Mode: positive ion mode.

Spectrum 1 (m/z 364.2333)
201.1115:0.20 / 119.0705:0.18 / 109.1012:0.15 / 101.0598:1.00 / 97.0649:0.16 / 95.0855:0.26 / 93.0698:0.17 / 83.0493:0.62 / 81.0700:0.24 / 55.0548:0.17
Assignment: Ion formula probably C17H34NO7+. Confidence 0.63. Retention time: 3.0 min.
Peaks: 55.0548 C4H7+; 81.0700 C6H9+; 83.0493 C5H7O+; 93.0698 C7H9+; 95.0855 C7H11+; 97.0649 C6H9O+; 101.0598 C5H9O2+; 109.1012 C8H13+; 119.0705 C5H11O3+; 201.1115 C10H17O4+

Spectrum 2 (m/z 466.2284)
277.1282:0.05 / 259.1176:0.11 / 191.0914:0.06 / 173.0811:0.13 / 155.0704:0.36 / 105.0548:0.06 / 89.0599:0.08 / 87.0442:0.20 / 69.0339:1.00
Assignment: Tentatively CC(O)CC(=O)OC(C)CC(=O)OC(C)CC(=O)OC(C)CC(=O)OC(C)CC(=O)O (C20H32O11, [M+NH4]+). Likely class: Carboxylic acids and derivatives. Confidence 0.67. Retention time: 3.0 min.
Peaks: 69.0339 C4H5O+; 87.0442 C4H7O2+; 89.0599 C4H9O2+; 105.0548 C4H9O3+; 155.0704 C8H11O3+; 173.0811 C8H13O4+; 191.0914 C8H15O5+; 259.1176 C12H19O6+; 277.1282 C12H21O7+
Ranked candidates for C20H32O11 [M+NH4]+: CC(O)CC(=O)OC(C)CC(=O)OC(C)CC(=O)OC(C)CC(=O)OC(C)CC(=O)O, p=0.67; none of these, p=0.33

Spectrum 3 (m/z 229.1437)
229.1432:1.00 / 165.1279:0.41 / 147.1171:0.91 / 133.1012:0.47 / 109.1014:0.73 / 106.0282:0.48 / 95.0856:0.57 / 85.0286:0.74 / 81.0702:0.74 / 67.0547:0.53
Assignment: A weak lead: FA 12:2;O2, C12H20O4, [M+H]+. Confidence 0.64. Retention time: 2.9 min.
Peaks: 67.0547 C5H7+; 81.0702 C6H9+; 85.0286 C4H5O2+; 95.0856 C7H11+; 109.1014 C8H13+; 133.1012 C10H13+ (C2H8O4 lost); 147.1171 C11H15+ (CH6O4 lost); 165.1279 C11H17O+ (CH2O2 + H2O lost); 229.1432 C12H21O4+ (precursor)

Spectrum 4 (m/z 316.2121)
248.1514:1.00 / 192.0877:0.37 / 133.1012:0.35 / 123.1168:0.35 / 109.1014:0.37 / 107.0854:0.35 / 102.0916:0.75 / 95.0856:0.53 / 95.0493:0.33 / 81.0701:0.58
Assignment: Ion formula probably C16H30NO5+. Confidence 0.80. Retention time: 2.9 min.
Peaks: 81.0701 C6H9+; 95.0493 C6H7O+; 95.0856 C7H11+; 102.0916 C5H12NO+; 107.0854 C8H11+; 109.1014 C8H13+; 123.1168 C9H15+; 133.1012 C10H13+; 192.0877 C7H14NO5+
Ranked candidates for C16H26O5 [M+NH4]+: Artemether, COC1OC2OC3(C)CCC4C(C)CCC(C1C)C24OO3, p=0.25; none of these, p=0.75

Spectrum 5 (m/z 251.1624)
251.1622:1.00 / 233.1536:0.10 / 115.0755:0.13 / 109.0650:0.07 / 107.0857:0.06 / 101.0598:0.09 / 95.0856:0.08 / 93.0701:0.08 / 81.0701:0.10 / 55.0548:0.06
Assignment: Small ions: 107.0857 C8H11+, 95.0856 C7H11+, 93.0701 C7H9+, 81.0701 C6H9+, 55.0548 C4H7+. Retention time: 2.9 min.

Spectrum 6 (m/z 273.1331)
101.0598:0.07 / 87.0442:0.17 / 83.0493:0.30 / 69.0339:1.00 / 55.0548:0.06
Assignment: Likely formula C13H20O6 ([M+H]+, ion C13H21O6+). Confidence 0.76. Retention time: 2.9 min.
Peaks: 55.0548 C4H7+; 69.0339 C4H5O+; 83.0493 C5H7O+; 87.0442 C4H7O2+; 101.0598 C5H9O2+
Ranked candidates for C13H20O6 [M+H]+: CC1CCC(=O)OC(C)CC(=O)OC(C)CC(=O)O1 (in silico), p=0.15; CC1CC(=O)OC(CCCC2OC(=O)CC(C)O2)O1, p=0.11; CCC1CC(=O)OC(C)CC(=O)OC(C)CC(=O)O1, p=0.05; C=C(C)C(=O)OCC(CO)(CO)COC(=O)C(=C)C, p=0.04; none of these, p=0.65

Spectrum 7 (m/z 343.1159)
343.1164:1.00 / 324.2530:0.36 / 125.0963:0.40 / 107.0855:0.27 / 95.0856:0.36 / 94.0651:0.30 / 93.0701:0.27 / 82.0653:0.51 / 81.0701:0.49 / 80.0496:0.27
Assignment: Ion formula probably C17H20NaO6+. This scan alone may not settle the call. Confidence 0.80. Retention time: 3.0 min.
Peaks: 81.0701 C6H9+; 93.0701 C7H9+; 95.0856 C7H11+; 107.0855 C8H11+; 125.0963 C8H13O+; 343.1164 C17H20NaO6+ (precursor)

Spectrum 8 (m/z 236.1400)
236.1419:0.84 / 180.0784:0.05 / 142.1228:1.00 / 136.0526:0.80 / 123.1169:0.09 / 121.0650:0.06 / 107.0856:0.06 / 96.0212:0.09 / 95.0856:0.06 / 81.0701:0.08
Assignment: Ion formula probably C11H23ClNO2+. This scan alone may not settle the call. Confidence 0.60. Retention time: 2.9 min.
Peaks: 81.0701 C6H9+; 95.0856 C7H11+; 96.0212 C2H7ClNO+; 107.0856 C8H11+; 123.1169 C9H15+; 136.0526 C5H11ClNO+; 142.1228 C8H16NO+ (C3H7ClO lost); 180.0784 C7H15ClNO2+ (C4H8 lost); 236.1419 C11H23ClNO2+ (precursor)
Ranked candidates for C11H22ClNO2 [M+H]+: CC1(C)CC(O)CC(C)(C)N1OCCCl (in silico), p=0.10; none of these, p=0.90

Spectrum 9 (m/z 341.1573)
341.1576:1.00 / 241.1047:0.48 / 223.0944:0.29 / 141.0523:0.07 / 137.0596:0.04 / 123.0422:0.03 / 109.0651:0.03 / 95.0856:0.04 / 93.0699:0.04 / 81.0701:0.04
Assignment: Likely formula C15H26O7 ([M+Na]+, ion C15H26NaO7+). Confidence 0.88. Retention time: 3.0 min.
Peaks: 81.0701 C6H9+; 93.0699 C7H9+; 95.0856 C7H11+; 109.0651 C7H9O+; 123.0422 C5H8NaO2+; 137.0596 C8H9O2+; 141.0523 C5H10NaO3+; 223.0944 C10H16NaO4+; 241.1047 C10H18NaO5+; 341.1576 C15H26NaO7+ (precursor)

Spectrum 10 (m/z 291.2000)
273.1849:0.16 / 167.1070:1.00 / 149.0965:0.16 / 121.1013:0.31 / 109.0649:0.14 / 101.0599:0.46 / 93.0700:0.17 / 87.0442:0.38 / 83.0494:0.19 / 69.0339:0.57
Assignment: Small ions: 87.0442 C4H7O2+, 69.0339 C4H5O+. Retention time: 2.9 min.

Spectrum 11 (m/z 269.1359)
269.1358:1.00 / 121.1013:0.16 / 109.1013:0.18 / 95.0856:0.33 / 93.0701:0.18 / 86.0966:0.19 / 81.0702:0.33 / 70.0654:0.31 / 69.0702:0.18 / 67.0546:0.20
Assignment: Small ions: 109.1013 C8H13+, 95.0856 C7H11+, 93.0701 C7H9+, 86.0966 C5H12N+, 81.0702 C6H9+, 70.0654 C4H8N+, 69.0702 C5H9+, 67.0546 C5H7+. Commonly read as 86.0966 (leucine or isoleucine immonium), 70.0654 (proline immonium), though other structures fit. Retention time: 3.0 min.

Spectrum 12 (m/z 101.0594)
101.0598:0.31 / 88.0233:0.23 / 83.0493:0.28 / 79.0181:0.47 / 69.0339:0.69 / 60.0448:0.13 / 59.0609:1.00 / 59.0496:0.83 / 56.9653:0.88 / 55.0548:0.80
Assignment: Likely formula C5H8O2 ([M+H]+, ion C5H9O2+). Retention time: 2.9 min.

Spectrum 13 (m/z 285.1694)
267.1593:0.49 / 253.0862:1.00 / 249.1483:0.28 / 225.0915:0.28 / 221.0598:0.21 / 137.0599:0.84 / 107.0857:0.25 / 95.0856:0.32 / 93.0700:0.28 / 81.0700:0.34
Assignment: Likely formula C15H24O5 ([M+H]+, ion C15H25O5+). Confidence 0.92. Retention time: 3.0 min.
Peaks: 81.0700 C6H9+; 93.0700 C7H9+; 95.0856 C7H11+; 107.0857 C8H11+; 137.0599 C8H9O2+; 249.1483 C15H21O3+ (2 H2O lost); 267.1593 C15H23O4+ (H2O lost)
Ranked candidates for C15H24O5 [M+H]+: CC1CCC2C(C)C(O)OC3OCC4(C)CC1C32OO4, p=0.08; Dihydroartemisinin, CC1CCC2C(C)C(O)OC3OC4(C)CCC1C32OO4, p=0.07; none of these, p=0.85

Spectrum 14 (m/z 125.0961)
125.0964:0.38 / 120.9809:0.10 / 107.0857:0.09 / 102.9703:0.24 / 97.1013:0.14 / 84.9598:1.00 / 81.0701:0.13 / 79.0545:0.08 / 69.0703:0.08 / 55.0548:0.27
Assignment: Ion formula probably C8H13O+. May be an in-source fragment. Much of the strong signal is not assigned to this ion. Retention time: 2.9 min.

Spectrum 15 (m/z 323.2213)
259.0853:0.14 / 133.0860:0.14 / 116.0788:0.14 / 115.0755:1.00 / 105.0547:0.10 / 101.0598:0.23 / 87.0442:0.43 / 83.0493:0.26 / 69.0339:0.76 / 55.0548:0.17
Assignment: Ion formula probably C19H31O4+. Confidence 0.78. Retention time: 2.9 min.
Peaks: 55.0548 C4H7+; 69.0339 C4H5O+; 83.0493 C5H7O+; 87.0442 C4H7O2+; 101.0598 C5H9O2+; 105.0547 C4H9O3+; 115.0755 C6H11O2+

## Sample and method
Source given for the study: environmental samples
MS platform: Q Exactive
Study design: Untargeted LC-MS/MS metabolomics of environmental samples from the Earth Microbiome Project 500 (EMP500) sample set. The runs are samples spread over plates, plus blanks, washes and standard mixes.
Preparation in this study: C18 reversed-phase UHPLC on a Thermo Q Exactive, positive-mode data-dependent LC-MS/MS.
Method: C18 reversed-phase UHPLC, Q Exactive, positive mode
Data set: EMP 500 Metabolomics
Accession: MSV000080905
